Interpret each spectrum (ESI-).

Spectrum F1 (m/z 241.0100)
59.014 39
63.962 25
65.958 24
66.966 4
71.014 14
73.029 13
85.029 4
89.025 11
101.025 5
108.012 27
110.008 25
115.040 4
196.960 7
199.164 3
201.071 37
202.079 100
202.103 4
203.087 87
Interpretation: Low-mass fragments fit 89.025 C3H5O3-, 73.029 C3H5O2-, 71.014 C3H3O2-, 59.014 C2H3O2-. The spectrum may be mixed. Retention time: 256 s. Collision energy 40.

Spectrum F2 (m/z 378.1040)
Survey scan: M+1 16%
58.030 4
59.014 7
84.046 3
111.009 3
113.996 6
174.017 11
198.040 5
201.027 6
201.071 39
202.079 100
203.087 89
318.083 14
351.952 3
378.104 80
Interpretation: Mass differences fit C2H4O2 to 318.083. Low-mass fragments fit 59.014 C2H3O2-. Retention time: 257 s. Collision energy 40.

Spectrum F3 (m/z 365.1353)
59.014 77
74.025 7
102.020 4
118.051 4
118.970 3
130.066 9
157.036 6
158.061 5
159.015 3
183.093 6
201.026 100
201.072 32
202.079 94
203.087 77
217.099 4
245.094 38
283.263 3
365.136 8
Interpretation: Best ion formula, uncertain: C17H21N2O7-. The spectrum may be mixed. Retention time: 257 s. Collision energy 40.

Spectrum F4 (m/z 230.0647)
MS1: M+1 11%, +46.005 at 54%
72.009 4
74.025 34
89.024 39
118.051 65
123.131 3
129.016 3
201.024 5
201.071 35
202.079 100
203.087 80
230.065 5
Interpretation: Best ion formula, uncertain: C7H11F3NO4-. This ion alone may not settle the call. Much of the strong signal is not assigned to this ion. Retention time: 258 s. Collision energy 40.

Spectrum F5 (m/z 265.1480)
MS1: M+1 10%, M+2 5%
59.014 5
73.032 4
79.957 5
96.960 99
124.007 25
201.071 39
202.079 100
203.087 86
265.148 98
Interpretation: The ion is C12H25O4S-. Much of the strong signal is not assigned to this ion. Retention time: 259 s. Collision energy 40.

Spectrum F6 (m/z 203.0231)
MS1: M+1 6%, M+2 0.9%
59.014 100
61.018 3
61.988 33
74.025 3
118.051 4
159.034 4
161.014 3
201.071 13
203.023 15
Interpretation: Low-mass fragments fit 59.014 C2H3O2-. Tentative formulas, best first: C6H8N2O4P- 0.36. Retention time: 260 s. Collision energy 40.

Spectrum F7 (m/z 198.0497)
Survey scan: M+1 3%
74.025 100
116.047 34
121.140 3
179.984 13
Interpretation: C5H9N3NaO4-; most likely C4H9N3O2 as [M-H+HCOONa]-. No structure assigned. This ion alone may not settle the call. Retention time: 261 s. Collision energy 40.

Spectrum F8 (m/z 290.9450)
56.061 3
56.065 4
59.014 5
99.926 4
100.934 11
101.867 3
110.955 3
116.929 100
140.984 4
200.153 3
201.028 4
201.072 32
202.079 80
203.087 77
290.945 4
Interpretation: Likely metal adduct ion. Retention time: 264 s. Collision energy 40.

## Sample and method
MS platform: Thermo Orbitrap Exploris 120
Sample: run type: pooled QC; chromatography: HILIC; Premier ZHILIC column (2.1 × 100 mm, 1.7 μm); material: Colon
Dataset: In Vivo Metabolic Flux Analysis of Glycolysis and the Pentose Phosphate Pathway Using U-¹³C-Glucose Stable Isotope Tracing
